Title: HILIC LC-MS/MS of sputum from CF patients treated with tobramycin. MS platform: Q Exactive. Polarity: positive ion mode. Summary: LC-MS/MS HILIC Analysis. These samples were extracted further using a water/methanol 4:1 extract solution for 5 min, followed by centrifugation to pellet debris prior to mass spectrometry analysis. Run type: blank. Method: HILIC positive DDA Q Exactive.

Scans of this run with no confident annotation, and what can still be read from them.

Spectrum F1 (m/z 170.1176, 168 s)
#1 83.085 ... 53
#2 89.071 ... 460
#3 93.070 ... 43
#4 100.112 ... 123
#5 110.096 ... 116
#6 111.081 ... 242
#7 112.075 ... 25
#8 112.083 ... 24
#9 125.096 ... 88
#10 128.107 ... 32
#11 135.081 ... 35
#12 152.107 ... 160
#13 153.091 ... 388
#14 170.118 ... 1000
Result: Likely formula C9H15NO2 ([M+H]+, ion C9H16NO2+). (p = 0.84).
Peak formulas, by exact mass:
- 83.085 C6H11+ (loss of C3H5NO2)
- 93.070 C7H9+ (loss of C2H7NO2)
- 100.112 C6H14N+ (loss of C3H2O2)
- 110.096 C7H12N+ (loss of C2H4O2)
- 111.081 C7H11O+ (loss of C2H5NO)
- 112.075 C6H10NO+ (loss of C3H6O)
- 125.096 C8H13O+ (loss of CH3NO)
- 128.107 C7H14NO+ (loss of C2H2O)
- 135.081 C9H11O+ (loss of H2O + NH3)
- 152.107 C9H14NO+ (loss of H2O)
- 153.091 C9H13O2+ (loss of NH3)
- 170.118 C9H16NO2+ (precursor)

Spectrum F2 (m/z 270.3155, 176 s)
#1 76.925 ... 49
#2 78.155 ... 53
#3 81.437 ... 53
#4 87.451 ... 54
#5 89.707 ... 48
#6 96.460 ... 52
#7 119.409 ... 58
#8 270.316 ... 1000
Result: Best ion formula, uncertain: C18H40N+. A better scan would help confirm this.

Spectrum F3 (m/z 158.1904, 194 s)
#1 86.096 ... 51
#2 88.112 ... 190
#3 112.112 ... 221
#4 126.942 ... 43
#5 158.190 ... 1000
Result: Ion formula C10H24N+; adduct and structure open.
